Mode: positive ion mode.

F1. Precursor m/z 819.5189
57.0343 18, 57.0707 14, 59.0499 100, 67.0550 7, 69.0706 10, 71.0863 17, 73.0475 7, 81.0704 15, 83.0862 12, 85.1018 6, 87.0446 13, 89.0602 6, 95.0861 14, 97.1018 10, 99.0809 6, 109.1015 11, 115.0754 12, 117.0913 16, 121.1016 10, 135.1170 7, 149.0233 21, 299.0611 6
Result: Fragments with one fitting formula: 135.1170 C10H15+, 121.1016 C9H13+, 117.0913 C6H13O2+, 115.0754 C6H11O2+, 109.1015 C8H13+, 99.0809 C6H11O+, 97.1018 C7H13+, 95.0861 C7H11+, 89.0602 C4H9O2+, 87.0446 C4H7O2+, 85.1018 C6H13+, 83.0862 C6H11+, 81.0704 C6H9+, 71.0863 C5H11+, 69.0706 C5H9+, 67.0550 C5H7+, 59.0499 C3H7O+, 57.0707 C4H9+, 57.0343 C3H5O+. Retention time: 52.3 min.

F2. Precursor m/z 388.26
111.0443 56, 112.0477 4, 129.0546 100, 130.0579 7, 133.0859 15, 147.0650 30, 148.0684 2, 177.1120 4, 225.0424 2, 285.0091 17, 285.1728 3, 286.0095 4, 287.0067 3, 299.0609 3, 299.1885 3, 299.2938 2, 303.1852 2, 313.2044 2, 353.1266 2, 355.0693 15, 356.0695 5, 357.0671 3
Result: Fragments with one fitting formula: 111.0443 C6H7O2+. Retention time: 52.3 min.

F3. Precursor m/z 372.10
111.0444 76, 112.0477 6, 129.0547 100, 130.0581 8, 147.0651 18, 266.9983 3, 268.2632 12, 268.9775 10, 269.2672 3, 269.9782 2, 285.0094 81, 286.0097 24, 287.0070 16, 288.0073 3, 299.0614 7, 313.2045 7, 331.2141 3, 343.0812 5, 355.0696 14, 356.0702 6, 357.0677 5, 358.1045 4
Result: Fragments with one fitting formula: 129.0547 C6H9O3+, 111.0444 C6H7O2+. Retention time: 52.2 min.

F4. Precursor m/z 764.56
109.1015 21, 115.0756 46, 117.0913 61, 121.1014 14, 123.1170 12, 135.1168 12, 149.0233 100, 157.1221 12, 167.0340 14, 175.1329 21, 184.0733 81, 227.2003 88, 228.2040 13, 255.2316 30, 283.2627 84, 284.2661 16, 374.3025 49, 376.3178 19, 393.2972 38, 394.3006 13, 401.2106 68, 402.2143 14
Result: Fragments with one fitting formula: 135.1168 C10H15+, 123.1170 C9H15+, 121.1014 C9H13+, 117.0913 C6H13O2+, 115.0756 C6H11O2+, 109.1015 C8H13+. Retention time: 52.1 min.

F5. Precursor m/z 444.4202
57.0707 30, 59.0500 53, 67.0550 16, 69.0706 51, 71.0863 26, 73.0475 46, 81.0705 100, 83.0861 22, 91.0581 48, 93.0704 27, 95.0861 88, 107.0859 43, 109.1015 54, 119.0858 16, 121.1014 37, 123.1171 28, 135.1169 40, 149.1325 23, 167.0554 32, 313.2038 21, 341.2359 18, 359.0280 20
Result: Fragments with one fitting formula: 149.1325 C11H17+, 135.1169 C10H15+, 123.1171 C9H15+, 121.1014 C9H13+, 119.0858 C9H11+, 109.1015 C8H13+, 107.0859 C8H11+, 95.0861 C7H11+, 93.0704 C7H9+, 83.0861 C6H11+, 81.0705 C6H9+, 71.0863 C5H11+, 69.0706 C5H9+, 67.0550 C5H7+, 59.0500 C3H7O+, 57.0707 C4H9+. Retention time: 52.2 min.

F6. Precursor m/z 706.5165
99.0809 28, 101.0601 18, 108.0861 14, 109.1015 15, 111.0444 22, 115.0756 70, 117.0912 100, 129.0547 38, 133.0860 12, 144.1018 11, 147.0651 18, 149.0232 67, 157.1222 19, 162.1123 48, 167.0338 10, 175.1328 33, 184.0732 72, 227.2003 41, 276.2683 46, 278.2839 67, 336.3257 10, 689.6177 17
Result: Fragments with one fitting formula: 117.0912 C6H13O2+, 115.0756 C6H11O2+, 111.0444 C6H7O2+, 109.1015 C8H13+, 101.0601 C5H9O2+, 99.0809 C6H11O+. Retention time: 52.1 min.

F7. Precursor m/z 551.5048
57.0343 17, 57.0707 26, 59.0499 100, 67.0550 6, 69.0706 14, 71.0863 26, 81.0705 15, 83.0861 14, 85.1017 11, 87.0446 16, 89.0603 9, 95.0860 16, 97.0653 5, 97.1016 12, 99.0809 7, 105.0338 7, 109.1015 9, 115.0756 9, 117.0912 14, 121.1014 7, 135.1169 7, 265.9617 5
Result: Fragments with one fitting formula: 135.1169 C10H15+, 121.1014 C9H13+, 117.0912 C6H13O2+, 115.0756 C6H11O2+, 109.1015 C8H13+, 99.0809 C6H11O+, 97.1016 C7H13+, 97.0653 C6H9O+, 95.0860 C7H11+, 89.0603 C4H9O2+, 87.0446 C4H7O2+, 85.1017 C6H13+, 83.0861 C6H11+, 81.0705 C6H9+, 71.0863 C5H11+, 69.0706 C5H9+, 67.0550 C5H7+, 59.0499 C3H7O+, 57.0707 C4H9+, 57.0343 C3H5O+. Retention time: 52.3 min.

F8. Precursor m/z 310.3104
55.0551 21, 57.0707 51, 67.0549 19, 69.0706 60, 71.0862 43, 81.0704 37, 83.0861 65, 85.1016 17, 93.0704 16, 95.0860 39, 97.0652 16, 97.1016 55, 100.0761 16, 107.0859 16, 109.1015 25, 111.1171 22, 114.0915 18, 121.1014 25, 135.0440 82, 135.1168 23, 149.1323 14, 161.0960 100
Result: Fragments with one fitting formula: 114.0915 C6H12NO+, 111.1171 C8H15+, 109.1015 C8H13+, 107.0859 C8H11+, 100.0761 C5H10NO+, 97.1016 C7H13+, 97.0652 C6H9O+, 95.0860 C7H11+, 93.0704 C7H9+, 85.1016 C6H13+, 83.0861 C6H11+, 81.0704 C6H9+, 71.0862 C5H11+, 69.0706 C5H9+, 67.0549 C5H7+, 57.0707 C4H9+. Retention time: 52.1 min.

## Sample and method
Organism or sample type: Theonella swinhoei
Mass spectrometer: Q Exactive
Preparation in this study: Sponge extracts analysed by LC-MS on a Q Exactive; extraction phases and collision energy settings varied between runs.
Title: Theonella swinhoei (white chemotype)
